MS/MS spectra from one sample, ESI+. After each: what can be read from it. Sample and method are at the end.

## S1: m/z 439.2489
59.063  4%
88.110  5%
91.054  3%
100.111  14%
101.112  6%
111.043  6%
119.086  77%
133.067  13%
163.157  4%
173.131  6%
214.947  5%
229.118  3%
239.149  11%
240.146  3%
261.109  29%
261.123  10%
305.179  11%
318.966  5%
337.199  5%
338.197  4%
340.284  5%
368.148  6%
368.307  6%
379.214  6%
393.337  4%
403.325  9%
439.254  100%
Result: Low-mass fragments fit 119.086 C9H11+, 100.111 C6H14N+. Retention 63 s.

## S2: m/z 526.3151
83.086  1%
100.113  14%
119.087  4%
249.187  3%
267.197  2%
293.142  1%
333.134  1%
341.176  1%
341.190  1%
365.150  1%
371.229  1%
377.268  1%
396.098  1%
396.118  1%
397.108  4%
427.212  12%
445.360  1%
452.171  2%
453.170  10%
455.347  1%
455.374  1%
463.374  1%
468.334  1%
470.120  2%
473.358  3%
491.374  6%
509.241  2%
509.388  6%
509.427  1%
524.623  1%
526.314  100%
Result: Low-mass fragments fit 119.087 C9H11+, 100.113 C6H14N+, 83.086 C6H11+. Retention 58 s.

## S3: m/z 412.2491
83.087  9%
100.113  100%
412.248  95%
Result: Tentative formulas, best first: C25H34NO4+ 0.40. Low-mass fragments fit 100.113 C6H14N+, 83.087 C6H11+. Retention 63 s.

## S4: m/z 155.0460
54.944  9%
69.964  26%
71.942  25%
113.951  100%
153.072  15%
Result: Reads as inorganic or metal-containing ion. Estimated probability 0.80. Retention 64 s.

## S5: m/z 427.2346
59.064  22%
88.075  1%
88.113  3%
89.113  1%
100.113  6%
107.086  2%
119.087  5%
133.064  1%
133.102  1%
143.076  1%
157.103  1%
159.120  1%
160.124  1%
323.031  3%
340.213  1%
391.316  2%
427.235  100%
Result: Low-mass fragments fit 107.086 C8H11+, 100.113 C6H14N+, 88.113 C5H14N+. Retention 65 s.

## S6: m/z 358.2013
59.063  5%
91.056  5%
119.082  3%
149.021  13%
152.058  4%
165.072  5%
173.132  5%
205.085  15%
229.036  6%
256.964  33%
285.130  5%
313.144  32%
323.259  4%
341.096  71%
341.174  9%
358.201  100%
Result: Precursor loses C2H7N to 313.144. Low-mass fragments fit 173.132 C13H17+. Retention 63 s.

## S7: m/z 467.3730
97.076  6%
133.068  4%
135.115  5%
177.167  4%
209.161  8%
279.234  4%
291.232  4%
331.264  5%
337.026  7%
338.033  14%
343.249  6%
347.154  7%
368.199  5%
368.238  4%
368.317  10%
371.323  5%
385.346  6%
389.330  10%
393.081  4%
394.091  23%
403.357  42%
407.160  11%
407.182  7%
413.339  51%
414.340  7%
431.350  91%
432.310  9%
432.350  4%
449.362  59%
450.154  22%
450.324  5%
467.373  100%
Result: Tentative composition C28H51O5+. This scan alone may not settle the call. Estimated probability 0.77. Retention 58 s.
Peaks:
- m/z 467.373 precursor
- m/z 449.362 C28H49O4+
- m/z 431.350 C28H47O3+
- m/z 413.339 C28H45O2+
- m/z 403.357 C27H47O2+
- m/z 385.346 C27H45O+
- m/z 343.249 C19H35O5+
- m/z 291.232 C19H31O2+

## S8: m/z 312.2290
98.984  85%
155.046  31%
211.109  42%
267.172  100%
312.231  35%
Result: Likely formula C14H31O4P ([M+NH4]+, ion C14H35NO4P+). Estimated probability 0.71. Retention 64 s.
Ranked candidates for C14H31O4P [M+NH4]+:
- dibutyl hexyl phosphate, CCCCCCOP(=O)(OCCCC)OCCCC, p=0.11
- butyl ethyl octyl phosphate, CCCCCCCCOP(=O)(OCC)OCCCC, p=0.04
- something else, p=0.85
Peaks:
- m/z 312.231 precursor
- m/z 267.172 C12H28O4P+
- m/z 211.109 C8H20O4P+
- m/z 155.046 C4H12O4P+
- m/z 98.984 H4O4P+

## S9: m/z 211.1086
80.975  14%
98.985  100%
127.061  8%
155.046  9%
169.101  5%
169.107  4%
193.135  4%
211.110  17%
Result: [M+H]+ of C8H19O4P; a weak lead is Di-n-butyl phosphate, CCCCOP(=O)(O)OCCCC or something close to it. Estimated probability 0.61. Retention 62 s.
Ranked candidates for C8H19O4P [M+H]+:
- Di-n-butyl phosphate, CCCCOP(=O)(O)OCCCC, p=0.47
- bis(2-methylpropyl) hydrogen phosphate, CC(C)COP(=O)(O)OCC(C)C, p=0.09
- something else, p=0.44
Peaks:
- m/z 211.110 precursor
- m/z 155.046 C4H12O4P+
- m/z 98.985 H4O4P+
- m/z 80.975 H2O3P+

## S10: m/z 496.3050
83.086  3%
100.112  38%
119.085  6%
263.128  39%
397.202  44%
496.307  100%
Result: Tentative formulas, best first: C30H42NO5+ 0.65; C23H47NO8P+ 0.08. Assuming C30H42NO5+: assigned ions: 397.202 C24H29O5+, 263.128 C15H19O4+, 119.085 C9H11+, 100.112 C6H14N+, 83.086 C6H11+. Retention 63 s.

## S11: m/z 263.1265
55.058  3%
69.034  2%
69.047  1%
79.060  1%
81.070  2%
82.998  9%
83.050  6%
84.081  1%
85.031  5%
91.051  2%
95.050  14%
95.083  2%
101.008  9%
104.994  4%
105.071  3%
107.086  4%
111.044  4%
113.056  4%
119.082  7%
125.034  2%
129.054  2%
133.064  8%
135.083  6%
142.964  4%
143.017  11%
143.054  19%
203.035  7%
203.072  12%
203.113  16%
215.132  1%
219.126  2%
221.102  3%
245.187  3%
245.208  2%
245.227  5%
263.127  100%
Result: The ion is C15H19O4+. This scan alone may not settle the call. Retention 64 s.

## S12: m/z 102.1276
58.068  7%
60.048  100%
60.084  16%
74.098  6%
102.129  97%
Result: Tentative composition C6H16N+. Retention 59 s.

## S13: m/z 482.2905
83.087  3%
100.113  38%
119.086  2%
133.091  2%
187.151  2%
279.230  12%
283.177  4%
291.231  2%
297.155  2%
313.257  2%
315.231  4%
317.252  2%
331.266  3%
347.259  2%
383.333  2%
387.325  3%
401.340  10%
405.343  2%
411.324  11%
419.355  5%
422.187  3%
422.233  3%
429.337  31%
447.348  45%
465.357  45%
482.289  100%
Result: Low-mass fragments fit 100.113 C6H14N+, 83.087 C6H11+. Retention 60 s.

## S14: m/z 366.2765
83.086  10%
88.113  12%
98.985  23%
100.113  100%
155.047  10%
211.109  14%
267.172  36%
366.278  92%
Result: Tentative composition C18H41NO4P+. Estimated probability 0.69. Retention 63 s.
Peaks:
- m/z 366.278 precursor
- m/z 267.172 C12H28O4P+
- m/z 211.109 C8H20O4P+
- m/z 155.047 C4H12O4P+
- m/z 98.985 H4O4P+
- m/z 88.113 C5H14N+
- m/z 83.086 C6H11+

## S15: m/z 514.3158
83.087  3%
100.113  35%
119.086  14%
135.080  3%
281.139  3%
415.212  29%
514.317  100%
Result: Tentative formulas, best first: C30H44NO6+ 0.57. Assuming C30H44NO6+: fragment formulas: 415.212 C24H31O6+, 281.139 C15H21O5+, 135.080 C9H11O+, 119.086 C9H11+, 100.113 C6H14N+. Retention 60 s.

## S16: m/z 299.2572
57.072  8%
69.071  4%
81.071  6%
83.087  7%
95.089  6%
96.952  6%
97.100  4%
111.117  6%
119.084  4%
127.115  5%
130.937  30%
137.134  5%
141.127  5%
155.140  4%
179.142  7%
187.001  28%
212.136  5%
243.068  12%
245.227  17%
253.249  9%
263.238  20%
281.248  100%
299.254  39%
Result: The ion is C18H35O3+. This scan alone may not settle the call. Estimated probability 0.94. Retention 62 s.
Ranked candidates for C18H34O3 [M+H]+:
- FA 18:1+1O, CCCCCCCCC1OC1CCCCCCCC(=O)O, p=0.23
- 10-Oxooctadecanoic acid, CCCCCCCCC(=O)CCCCCCCCC(=O)O, p=0.14
- 4-Oxooctadecanoic acid, CCCCCCCCCCCCCCC(=O)CCC(=O)O, p=0.03
- something else, p=0.60
Peaks:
- m/z 281.248 C18H33O2+
- m/z 263.238 C18H31O+
- m/z 245.227 C18H29+
- m/z 141.127 C9H17O+
- m/z 111.117 C8H15+
- m/z 97.100 C7H13+
- m/z 83.087 C6H11+
- m/z 69.071 C5H9+

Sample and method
Source: Homo sapiens
Study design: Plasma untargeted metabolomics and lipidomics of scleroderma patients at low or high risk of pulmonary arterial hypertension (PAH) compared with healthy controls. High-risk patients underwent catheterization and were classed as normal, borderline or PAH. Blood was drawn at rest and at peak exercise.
Run details: treatment: peak exercise; clinical group: scleroderma, low risk of PAH; method: reversed-phase LC-MS, positive mode, QTOF; material: plasma
Data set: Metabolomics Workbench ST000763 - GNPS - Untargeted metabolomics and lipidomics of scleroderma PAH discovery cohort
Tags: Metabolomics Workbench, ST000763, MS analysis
